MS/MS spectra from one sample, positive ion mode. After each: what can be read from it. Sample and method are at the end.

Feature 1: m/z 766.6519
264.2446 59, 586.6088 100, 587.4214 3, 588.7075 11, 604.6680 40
Composition C46H88NO7+; not identified further. This scan alone may not settle the call. Retention 61.1 min.

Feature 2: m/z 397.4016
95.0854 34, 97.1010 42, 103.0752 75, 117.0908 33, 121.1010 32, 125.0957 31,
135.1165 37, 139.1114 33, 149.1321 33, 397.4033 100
Likely formula C26H52O2 ([M+H]+, ion C26H53O2+). Retention 61.1 min.
Possible structures for C26H52O2 [M+H]+ (probability): Methyl pentacosanoate, CCCCCCCCCCCCCCCCCCCCCCCCC(=O)OC, p=0.11; Ethyl tetracosanoate, CCCCCCCCCCCCCCCCCCCCCCCC(=O)OCC, p=0.04; octyl octadecanoate, CCCCCCCCCCCCCCCCCC(=O)OCCCCCCCC, p=0.03; none of these, p=0.82
Annotated peaks: 397.4033 = precursor; 149.1321 = C11H17+; 139.1114 = C9H15O+; 135.1165 = C10H15+; 125.0957 = C8H13O+; 121.1010 = C9H13+; 117.0908 = C6H13O2+; 103.0752 = C5H11O2+; 97.1010 = C7H13+; 95.0854 = C7H11+

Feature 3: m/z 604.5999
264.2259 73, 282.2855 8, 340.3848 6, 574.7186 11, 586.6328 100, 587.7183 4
Ion formula probably C40H78NO2+. This scan alone may not settle the call. Some main peaks are unassigned, so the spectrum may be mixed. Retention 61.2 min.

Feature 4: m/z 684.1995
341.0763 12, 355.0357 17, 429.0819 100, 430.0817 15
Likely siloxane background ion. This scan alone may not settle the call. Retention 61.2 min.

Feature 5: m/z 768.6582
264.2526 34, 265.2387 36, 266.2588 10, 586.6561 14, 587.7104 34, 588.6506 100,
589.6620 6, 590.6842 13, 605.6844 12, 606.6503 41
Ion formula probably C46H88NO7+. The selected precursor is its M+2 isotope peak. Retention 61.2 min.

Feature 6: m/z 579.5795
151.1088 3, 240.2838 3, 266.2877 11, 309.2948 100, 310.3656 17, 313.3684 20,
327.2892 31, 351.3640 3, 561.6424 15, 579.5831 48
Composition C37H75N2O2+; not identified further. This scan alone may not settle the call. Some main peaks are unassigned, so the spectrum may be mixed. Retention 61.2 min.

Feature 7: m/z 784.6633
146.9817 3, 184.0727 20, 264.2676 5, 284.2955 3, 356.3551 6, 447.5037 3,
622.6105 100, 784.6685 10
A weak lead: HexCer 40:0;O3, C46H91NO9, [M+H-H2O]+. This scan alone may not settle the call. Retention 61.4 min.
Annotated peaks: 784.6685 = precursor; 622.6105 = C40H80NO3+; 264.2676 = C18H34N+; 184.0727 = C9H12O4+•

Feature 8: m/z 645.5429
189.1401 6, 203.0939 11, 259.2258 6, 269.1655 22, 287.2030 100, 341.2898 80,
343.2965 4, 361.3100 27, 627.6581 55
Ion formula probably C41H73O5+. This scan alone may not settle the call. Some main peaks are unassigned, so the spectrum may be mixed. Retention 61.5 min.

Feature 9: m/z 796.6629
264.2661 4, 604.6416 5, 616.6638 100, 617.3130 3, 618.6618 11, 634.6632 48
Composition C47H90NO8+; not identified further. This scan alone may not settle the call. Retention 61.6 min.

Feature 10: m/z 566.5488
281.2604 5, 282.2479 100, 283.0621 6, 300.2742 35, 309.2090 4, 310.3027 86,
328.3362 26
Ion formula probably C36H72NO3+. This scan alone may not settle the call. Some main peaks are unassigned, so the spectrum may be mixed. Retention 61.6 min.

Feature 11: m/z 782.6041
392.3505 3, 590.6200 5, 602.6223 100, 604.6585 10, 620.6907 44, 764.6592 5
A weak lead: PE 40:2, C45H86NO8P, [M+H-H2O]+. This scan alone may not settle the call. Retention 61.6 min.
Annotated peaks: 602.6223 = C41H80NO+; 590.6200 = C40H80NO+

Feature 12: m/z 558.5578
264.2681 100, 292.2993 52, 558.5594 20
Likely formula C38H75NO3 ([M+H-2H2O]+, ion C38H72NO+). Retention 61.7 min.
Annotated peaks: 558.5594 = precursor; 292.2993 = C20H38N+; 264.2681 = C18H34N+

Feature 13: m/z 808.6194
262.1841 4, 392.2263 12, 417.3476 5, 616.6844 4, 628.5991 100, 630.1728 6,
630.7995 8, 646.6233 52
Ion formula probably C47H87NO7P+. This scan alone may not settle the call. Retention 61.7 min.

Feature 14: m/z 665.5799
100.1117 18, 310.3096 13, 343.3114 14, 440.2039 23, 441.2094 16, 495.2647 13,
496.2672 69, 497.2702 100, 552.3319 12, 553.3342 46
By mass alone: 100.1117 C6H14N+. No formula scored well. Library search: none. Retention 61.7 min.

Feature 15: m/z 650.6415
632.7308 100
Composition C42H84NO3+; not identified further. This scan alone may not settle the call. Some main peaks are unassigned, so the spectrum may be mixed. Retention 62.0 min.

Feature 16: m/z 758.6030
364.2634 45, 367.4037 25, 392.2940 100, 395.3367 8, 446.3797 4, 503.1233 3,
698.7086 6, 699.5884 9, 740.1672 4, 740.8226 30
Probably PE 38:0, C43H86NO8P, as [M+H-H2O]+. Retention 62.3 min.
Annotated peaks: 392.2940 = C27H38NO+; 364.2634 = C25H34NO+

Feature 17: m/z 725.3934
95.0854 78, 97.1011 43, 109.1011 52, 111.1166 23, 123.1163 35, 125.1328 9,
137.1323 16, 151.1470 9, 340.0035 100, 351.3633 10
By mass alone: 137.1323 C10H17+, 125.1328 C9H17+, 123.1163 C9H15+, 111.1166 C8H15+, 109.1011 C8H13+, 97.1011 C7H13+, 95.0854 C7H11+. No formula scored well. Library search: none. Retention 62.3 min.

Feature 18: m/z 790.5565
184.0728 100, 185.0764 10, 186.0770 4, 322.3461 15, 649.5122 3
Likely formula C42H80NO10P ([M+H]+, ion C42H81NO10P+). This scan alone may not settle the call. Retention 62.4 min.
Annotated peaks: 322.3461 = C22H44N+; 184.0728 = C5H15NO4P+

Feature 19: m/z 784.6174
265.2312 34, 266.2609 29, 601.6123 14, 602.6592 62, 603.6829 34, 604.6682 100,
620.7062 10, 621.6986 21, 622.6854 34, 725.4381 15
Composition C45H87NO7P+; not identified further. This scan alone may not settle the call. Retention 62.5 min.

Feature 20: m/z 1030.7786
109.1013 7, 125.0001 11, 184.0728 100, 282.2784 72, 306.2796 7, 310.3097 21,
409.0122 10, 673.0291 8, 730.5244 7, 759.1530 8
Likely formula C61H110NO10P ([M+H-H2O]+, ion C61H109NO9P+). Retention 62.6 min.
Possible structures for C61H108NO9P [M+H]+ (probability): CCC=CCC=CCC=CCC=CCC=CCC=CCCC(=O)OC(COC(=O)CCCCCCCCCCCCCCCCC)COP(=O)(O)OCCNC(=O)CCCCCCCCCCCCCCC, p=0.13; CCC=CCC=CCC=CCC=CCC=CCC=CCCC(=O)OCC(COP(=O)(O)OCCNC(=O)CCCCCCCCCCCCCCC)OC(=O)CCCCCCCCCCCCCCCCC, p=0.06; CCCCCC=CCC=CCC=CCC=CCCCC(=O)OC(COC(=O)CCCCCCCCCC=CCC=CCCCCC)COP(=O)(O)OCCNC(=O)CCCCCCCCCCCCCCC, p=0.05; none of these, p=0.76
Annotated peaks: 310.3097 = C20H40NO+; 306.2796 = C20H36NO+; 282.2784 = C18H36NO+; 184.0728 = C5H15NO4P+; 125.0001 = C2H6O4P+; 109.1013 = C8H13+

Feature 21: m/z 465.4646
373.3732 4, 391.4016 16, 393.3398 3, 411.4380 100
Ion formula probably C31H61O2+. This ion alone may not settle the call. Retention 62.6 min.

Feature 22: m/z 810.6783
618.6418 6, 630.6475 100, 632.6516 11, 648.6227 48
Composition C48H92NO8+; not identified further. This scan alone may not settle the call. Retention 62.7 min.

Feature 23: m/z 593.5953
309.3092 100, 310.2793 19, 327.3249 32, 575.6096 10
Ion formula probably C38H77N2O2+. This scan alone may not settle the call. Some main peaks are unassigned, so the spectrum may be mixed. Retention 62.7 min.

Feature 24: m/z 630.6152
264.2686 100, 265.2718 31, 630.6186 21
Likely formula C42H81NO3 ([M+H-H2O]+, ion C42H80NO2+). Retention 62.9 min.
Annotated peaks: 630.6186 = precursor; 264.2686 = C18H34N+

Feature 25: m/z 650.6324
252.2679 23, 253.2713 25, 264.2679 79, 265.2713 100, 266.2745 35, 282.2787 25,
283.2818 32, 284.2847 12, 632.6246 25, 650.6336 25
Likely inorganic or metal-containing ion. This scan alone may not settle the call. Retention 63.0 min.

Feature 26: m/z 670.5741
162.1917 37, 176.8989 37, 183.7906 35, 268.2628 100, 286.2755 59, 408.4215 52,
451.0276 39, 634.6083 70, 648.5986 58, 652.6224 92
Ion formula probably C43H76NO4+. Retention 63.0 min.

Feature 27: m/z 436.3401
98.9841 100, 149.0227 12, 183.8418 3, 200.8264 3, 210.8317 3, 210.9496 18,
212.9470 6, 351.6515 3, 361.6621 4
Ion formula probably C26H46NO4+. Some main peaks are unassigned, so the spectrum may be mixed. Retention 63.1 min.

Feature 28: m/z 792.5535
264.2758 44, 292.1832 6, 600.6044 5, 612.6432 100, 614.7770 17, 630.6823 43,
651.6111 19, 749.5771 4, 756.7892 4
Composition C45H79NO8P+; not identified further. This scan alone may not settle the call. Some main peaks are unassigned, so the spectrum may be mixed. Retention 63.2 min.

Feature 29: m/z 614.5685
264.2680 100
Ion formula probably C37H76NO5+. This scan alone may not settle the call. Retention 63.3 min.
Annotated peaks: 264.2680 = C18H34N+

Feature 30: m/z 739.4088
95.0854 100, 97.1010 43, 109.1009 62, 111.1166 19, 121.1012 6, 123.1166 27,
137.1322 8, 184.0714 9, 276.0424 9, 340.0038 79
By mass alone: 137.1322 C10H17+, 123.1166 C9H15+, 121.1012 C9H13+, 111.1166 C8H15+, 109.1009 C8H13+, 97.1010 C7H13+, 95.0854 C7H11+. Tentative formulas, best first: C36H59N4O12+ (score 0.09, explains 78%). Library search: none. Retention 63.3 min.

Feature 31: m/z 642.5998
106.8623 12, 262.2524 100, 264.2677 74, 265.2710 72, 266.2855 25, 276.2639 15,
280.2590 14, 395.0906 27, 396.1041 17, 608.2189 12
Ion formula probably C39H80NO5+. This scan alone may not settle the call. Retention 63.4 min.

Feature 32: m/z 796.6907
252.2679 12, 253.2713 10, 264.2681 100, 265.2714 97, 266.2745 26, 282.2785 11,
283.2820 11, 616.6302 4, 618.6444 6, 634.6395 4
Ion formula probably C48H92NO7+. The selected precursor is its M+2 isotope peak. Retention 63.4 min.

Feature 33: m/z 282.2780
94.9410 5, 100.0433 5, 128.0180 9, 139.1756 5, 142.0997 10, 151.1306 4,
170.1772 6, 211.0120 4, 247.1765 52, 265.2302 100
Ion formula probably C18H36NO+. Some main peaks are unassigned, so the spectrum may be mixed. Retention 63.4 min.

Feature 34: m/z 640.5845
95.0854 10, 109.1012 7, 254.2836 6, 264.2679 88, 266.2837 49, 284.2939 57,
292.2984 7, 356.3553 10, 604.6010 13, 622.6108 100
Ion formula probably C39H78NO5+. Likely class: Sphingolipids. Retention 63.5 min.
Annotated peaks: 292.2984 = C20H38N+; 284.2939 = C18H38NO+; 266.2837 = C18H36N+; 264.2679 = C18H34N+; 254.2836 = C17H36N+; 109.1012 = C8H13+; 95.0854 = C7H11+

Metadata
Sample origin: Mus musculus
Instrument: LTQ Orbitrap Velos
Material: brain cortex
Extract: MPLEx chloroform/methanol, lipid phase
Method: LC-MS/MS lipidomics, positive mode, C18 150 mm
Time: 4 days
Treatment: West Nile virus E218A mutant
Strain: C57BL/6J
Project: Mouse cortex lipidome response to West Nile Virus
